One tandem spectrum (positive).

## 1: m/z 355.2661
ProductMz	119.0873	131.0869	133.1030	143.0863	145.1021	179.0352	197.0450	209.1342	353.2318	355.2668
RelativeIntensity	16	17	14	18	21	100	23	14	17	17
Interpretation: Tentative composition C24H35O2+. Much of the strong signal is not assigned to this ion. Retention 299 s.

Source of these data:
Organism or sample type: Mus musculus
Mass spectrometer: impact
This injection: health: healthy; material: caecum tissue; method: C18 RP-UHPLC, Bruker Maxis Impact, positive ESI; extract: methanol-water (1:1)
Title: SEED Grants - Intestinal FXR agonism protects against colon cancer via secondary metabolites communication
